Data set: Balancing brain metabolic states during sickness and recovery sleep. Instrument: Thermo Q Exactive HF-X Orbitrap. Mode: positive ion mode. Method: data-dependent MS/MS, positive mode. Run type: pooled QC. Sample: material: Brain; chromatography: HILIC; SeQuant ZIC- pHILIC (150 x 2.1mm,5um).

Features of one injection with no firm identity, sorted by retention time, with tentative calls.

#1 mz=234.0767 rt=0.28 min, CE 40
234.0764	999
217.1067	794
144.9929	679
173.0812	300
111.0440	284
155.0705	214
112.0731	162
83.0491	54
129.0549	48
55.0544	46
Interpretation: Ion C7H17NNaO4S+, likely [M+Na]+ of C7H17NO4S; structure open. The spectrum may be mixed.

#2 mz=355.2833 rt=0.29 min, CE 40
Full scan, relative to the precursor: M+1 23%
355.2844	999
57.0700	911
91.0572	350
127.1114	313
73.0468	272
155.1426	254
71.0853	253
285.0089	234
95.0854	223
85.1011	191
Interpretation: Tentative composition C21H39O4+.
Fragment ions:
- 57.0700 C4H9+
- 71.0853 C5H11+
- 85.1011 C6H13+
- 95.0854 C7H11+
- 127.1114 C8H15O+
- 155.1426 C10H19O+
- 355.2844 precursor

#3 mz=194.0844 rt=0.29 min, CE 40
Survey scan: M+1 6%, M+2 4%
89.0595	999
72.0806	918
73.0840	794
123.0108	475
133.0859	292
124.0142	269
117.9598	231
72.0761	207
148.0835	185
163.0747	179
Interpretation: Tentative composition C7H16NO3S+.
Fragment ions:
- 72.0806 C4H10N+
- 89.0595 C4H9O2+
- 123.0108 C3H7O3S+
- 133.0859 C6H13O3+

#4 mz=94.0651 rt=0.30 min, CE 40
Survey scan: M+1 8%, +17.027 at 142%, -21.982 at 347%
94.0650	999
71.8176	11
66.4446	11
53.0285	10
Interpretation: Tentative composition C6H8N+. This ion alone may not settle the call.

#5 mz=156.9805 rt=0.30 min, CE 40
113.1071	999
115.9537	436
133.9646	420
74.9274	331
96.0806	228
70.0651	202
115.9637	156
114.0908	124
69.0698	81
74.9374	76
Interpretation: No formula scored well. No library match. The spectrum may be mixed.

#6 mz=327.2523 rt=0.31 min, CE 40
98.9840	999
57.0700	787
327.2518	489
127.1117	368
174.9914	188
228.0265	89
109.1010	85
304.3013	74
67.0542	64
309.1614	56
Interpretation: The ion is C19H35O4+. May be an in-source fragment. The spectrum may be mixed.

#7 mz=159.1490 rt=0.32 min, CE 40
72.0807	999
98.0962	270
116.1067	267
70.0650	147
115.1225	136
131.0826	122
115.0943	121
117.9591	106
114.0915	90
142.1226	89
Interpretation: Ion C8H19N2O+, likely [M+H]+ of C8H18N2O; structure open. The spectrum may be mixed.
Fragment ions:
- 70.0650 C4H8N+
- 72.0807 C4H10N+
- 98.0962 C6H12N+
- 114.0915 C6H12NO+
- 115.1225 C6H15N2+
- 116.1067 C6H14NO+
- 142.1226 C8H16NO+

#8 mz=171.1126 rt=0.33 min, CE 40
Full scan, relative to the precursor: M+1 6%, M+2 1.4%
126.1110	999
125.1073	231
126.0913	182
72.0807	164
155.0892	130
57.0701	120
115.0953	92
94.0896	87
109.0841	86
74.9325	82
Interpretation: Ion C8H15N2O2+, likely [M+H]+ of C8H14N2O2; structure open. Much of the strong signal is not assigned to this ion.

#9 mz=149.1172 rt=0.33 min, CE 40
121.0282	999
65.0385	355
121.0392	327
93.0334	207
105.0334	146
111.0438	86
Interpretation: Tentative composition C7H17O3+. The spectrum may be mixed.

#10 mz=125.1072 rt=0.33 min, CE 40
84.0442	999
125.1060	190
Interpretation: Tentative composition C7H13N2+. The spectrum may be mixed.

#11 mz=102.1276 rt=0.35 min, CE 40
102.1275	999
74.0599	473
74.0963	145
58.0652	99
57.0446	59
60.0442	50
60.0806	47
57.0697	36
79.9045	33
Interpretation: The ion is C6H16N+. May be an in-source fragment. The spectrum may be mixed.

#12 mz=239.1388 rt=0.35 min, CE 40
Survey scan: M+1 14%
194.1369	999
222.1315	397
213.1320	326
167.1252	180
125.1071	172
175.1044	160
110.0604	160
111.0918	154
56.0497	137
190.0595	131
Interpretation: Low-mass fragments fit 125.1071 C7H13N2+, 111.0918 C6H11N2+, 110.0604 C6H8NO+, 56.0497 C3H6N+. No formula scored well. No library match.

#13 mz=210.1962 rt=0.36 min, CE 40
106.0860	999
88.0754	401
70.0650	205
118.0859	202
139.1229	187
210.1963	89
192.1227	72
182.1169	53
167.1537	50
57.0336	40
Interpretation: The ion is C12H24N3+. This ion alone may not settle the call. Much of the strong signal is not assigned to this ion. The spectrum may be mixed.

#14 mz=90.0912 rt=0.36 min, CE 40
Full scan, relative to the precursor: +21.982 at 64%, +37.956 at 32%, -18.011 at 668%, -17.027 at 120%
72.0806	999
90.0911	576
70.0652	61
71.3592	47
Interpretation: Tentatively Dimethylethanolamine, CN(C)CCO or a related isomer (C4H11NO, [M+H]+).
Chance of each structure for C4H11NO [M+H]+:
- 45% Dimethylethanolamine, CN(C)CCO
- 55% something else
Fragment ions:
- 72.0806 C4H10N+
- 90.0911 precursor

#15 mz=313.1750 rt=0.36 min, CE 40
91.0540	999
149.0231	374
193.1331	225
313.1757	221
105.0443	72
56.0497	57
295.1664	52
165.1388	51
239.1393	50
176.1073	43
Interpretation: Formula candidates: C15H25N2O5+, score 0.91. The first would be C15H24N2O5 as [M+H]+. If C15H25N2O5+: peaks explained: 239.1393 C12H19N2O3+, 193.1331 C11H17N2O+, 176.1073 C11H14NO+, 165.1388 C10H17N2+, 149.0231 C8H5O3+, 105.0443 C6H5N2+, 91.0540 C7H7+, 56.0497 C3H6N+. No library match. The spectrum may be mixed.

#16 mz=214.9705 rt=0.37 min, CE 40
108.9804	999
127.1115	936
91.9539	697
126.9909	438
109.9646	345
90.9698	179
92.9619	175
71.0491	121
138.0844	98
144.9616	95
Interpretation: Likely inorganic or metal-containing ion. The spectrum may be mixed.

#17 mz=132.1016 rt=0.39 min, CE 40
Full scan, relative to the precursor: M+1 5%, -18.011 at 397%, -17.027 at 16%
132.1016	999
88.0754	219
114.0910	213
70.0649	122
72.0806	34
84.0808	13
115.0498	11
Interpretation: Likely 4-(2-Hydroxyethyl)morpholine, OCCN1CCOCC1 or a close isomer (C6H13NO2, [M+H]+).
Chance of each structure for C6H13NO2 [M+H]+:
- 39% 4-(2-Hydroxyethyl)morpholine, OCCN1CCOCC1
- 61% something else
Fragment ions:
- 70.0649 C4H8N+
- 72.0806 C4H10N+
- 84.0808 C5H10N+
- 88.0754 C4H10NO+
- 114.0910 C6H12NO+
- 132.1016 precursor

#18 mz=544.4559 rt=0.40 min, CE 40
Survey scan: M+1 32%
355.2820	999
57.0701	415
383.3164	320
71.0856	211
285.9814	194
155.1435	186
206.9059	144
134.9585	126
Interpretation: The ion is C31H62NO6+. This scan alone may not settle the call.

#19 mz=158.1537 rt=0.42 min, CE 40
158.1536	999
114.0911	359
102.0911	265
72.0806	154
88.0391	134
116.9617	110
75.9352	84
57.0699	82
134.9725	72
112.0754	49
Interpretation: Ion C9H20NO+, likely [M+H]+ of C9H19NO; structure open. The spectrum may be mixed.
Fragment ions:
- 57.0699 C4H9+
- 72.0806 C4H10N+
- 102.0911 C5H12NO+
- 114.0911 C6H12NO+
- 158.1536 precursor

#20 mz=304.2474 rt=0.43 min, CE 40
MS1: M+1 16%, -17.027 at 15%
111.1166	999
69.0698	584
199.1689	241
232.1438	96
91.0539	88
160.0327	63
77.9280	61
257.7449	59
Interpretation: Likely 2,2,4-Trimethyl-1,3-pentadienol diisobutyrate, CC(C)C(=O)OCC(C)(C)C(OC(=O)C(C)C)C(C)C or a close isomer (C16H30O4, [M+NH4]+). Likely class: Carboxylic acids and derivatives.
Chance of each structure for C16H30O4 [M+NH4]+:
- 44% 2,2,4-Trimethyl-1,3-pentadienol diisobutyrate, CC(C)C(=O)OCC(C)(C)C(OC(=O)C(C)C)C(C)C
- 56% something else
Fragment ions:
- 69.0698 C5H9+
- 91.0539 C7H7+
- 111.1166 C8H15+
- 199.1689 C12H23O2+

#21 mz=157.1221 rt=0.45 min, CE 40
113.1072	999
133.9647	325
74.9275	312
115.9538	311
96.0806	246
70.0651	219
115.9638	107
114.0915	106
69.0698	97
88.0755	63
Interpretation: Low-mass fragments fit 114.0915 C6H12NO+, 113.1072 C6H13N2+, 96.0806 C6H10N+, 88.0755 C4H10NO+, 69.0698 C5H9+. No formula scored well. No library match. The spectrum may be mixed.

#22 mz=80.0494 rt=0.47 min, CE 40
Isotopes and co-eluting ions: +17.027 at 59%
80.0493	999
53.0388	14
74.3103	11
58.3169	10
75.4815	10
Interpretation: The ion is C5H6N+. This scan alone may not settle the call.

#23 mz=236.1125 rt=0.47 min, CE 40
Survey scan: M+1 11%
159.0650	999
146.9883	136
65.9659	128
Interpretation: Tentatively triacetin, CC(=O)OCC(COC(C)=O)OC(C)=O or a related isomer (C9H14O6, [M+NH4]+).
Chance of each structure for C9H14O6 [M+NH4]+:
- 48% triacetin, CC(=O)OCC(COC(C)=O)OC(C)=O
- 52% something else
Fragment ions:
- 159.0650 C7H11O4+

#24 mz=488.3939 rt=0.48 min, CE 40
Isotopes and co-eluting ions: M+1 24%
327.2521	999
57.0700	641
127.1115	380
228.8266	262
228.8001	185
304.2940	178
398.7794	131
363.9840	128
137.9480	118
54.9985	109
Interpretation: Tentative composition C27H54NO6+.
Fragment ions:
- 57.0700 C4H9+
- 127.1115 C8H15O+
- 327.2521 C19H35O4+

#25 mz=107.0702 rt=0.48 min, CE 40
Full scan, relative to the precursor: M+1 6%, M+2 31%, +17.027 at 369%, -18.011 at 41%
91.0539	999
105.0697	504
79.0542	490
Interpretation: Ion C4H11O3+, likely [M+H]+ of C4H10O3; structure open. Much of the strong signal is not assigned to this ion.

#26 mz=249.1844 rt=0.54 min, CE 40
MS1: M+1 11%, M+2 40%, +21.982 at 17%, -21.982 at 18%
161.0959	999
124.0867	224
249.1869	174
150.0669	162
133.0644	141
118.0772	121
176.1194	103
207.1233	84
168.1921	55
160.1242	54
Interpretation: Ion C16H25O2+, likely [M+H]+ of C16H24O2; structure open.
Fragment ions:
- 118.0772 C9H10+•
- 133.0644 C9H9O+
- 150.0669 C9H10O2+•
- 161.0959 C11H13O+
- 176.1194 C12H16O+•
- 249.1869 precursor

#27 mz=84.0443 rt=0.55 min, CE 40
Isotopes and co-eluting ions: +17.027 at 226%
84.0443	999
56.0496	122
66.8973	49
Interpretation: Tentative composition C4H6NO+. May be an in-source fragment.
Fragment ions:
- 56.0496 C3H6N+
- 84.0443 precursor

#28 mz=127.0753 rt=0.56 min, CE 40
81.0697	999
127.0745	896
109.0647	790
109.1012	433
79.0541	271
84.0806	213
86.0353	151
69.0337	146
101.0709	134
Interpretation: Mass differences fit H2O to 109.0647, CH2O2 to 81.0697. Low-mass fragments fit 109.0647 C7H9O+, 81.0697 C6H9+, 79.0541 C6H7+, 69.0337 C4H5O+. No formula scored well. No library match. The spectrum may be mixed.

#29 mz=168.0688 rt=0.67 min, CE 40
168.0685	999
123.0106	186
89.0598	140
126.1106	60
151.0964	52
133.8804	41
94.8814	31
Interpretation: Tentative composition C5H14NO3S+. The spectrum may be mixed.
Fragment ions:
- 89.0598 C4H9O2+
- 123.0106 C3H7O3S+
- 168.0685 precursor

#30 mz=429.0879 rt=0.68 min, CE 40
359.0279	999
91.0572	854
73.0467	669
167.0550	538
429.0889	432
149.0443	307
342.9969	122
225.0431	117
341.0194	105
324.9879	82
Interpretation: Likely siloxane background ion.

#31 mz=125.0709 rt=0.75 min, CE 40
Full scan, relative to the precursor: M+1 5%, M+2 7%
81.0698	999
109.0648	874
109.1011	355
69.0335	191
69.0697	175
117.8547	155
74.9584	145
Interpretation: Ion C6H9N2O+, likely [M+H]+ of C6H8N2O; structure open. Much of the strong signal is not assigned to this ion.

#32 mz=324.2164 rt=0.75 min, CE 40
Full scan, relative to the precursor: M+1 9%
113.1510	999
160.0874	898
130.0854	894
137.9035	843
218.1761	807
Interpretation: Tentative composition C18H30NO4+.

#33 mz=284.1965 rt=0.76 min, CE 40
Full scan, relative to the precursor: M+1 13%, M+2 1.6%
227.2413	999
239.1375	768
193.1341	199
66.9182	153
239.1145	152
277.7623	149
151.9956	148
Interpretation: Mass differences fit C2H7N to 239.1375, C3H9NO2 to 193.1341. No formula scored well. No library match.

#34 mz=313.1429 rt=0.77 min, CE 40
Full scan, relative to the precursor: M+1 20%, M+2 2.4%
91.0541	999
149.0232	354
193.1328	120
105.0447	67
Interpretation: Likely Benzyl butyl phthalate, CCCCOC(=O)c1ccccc1C(=O)OCc1ccccc1 or a close isomer (C19H20O4, [M+H]+).
Chance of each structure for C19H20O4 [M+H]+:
- 85% Benzyl butyl phthalate, CCCCOC(=O)c1ccccc1C(=O)OCc1ccccc1
- 15% something else
Fragment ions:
- 91.0541 C7H7+
- 149.0232 C8H5O3+
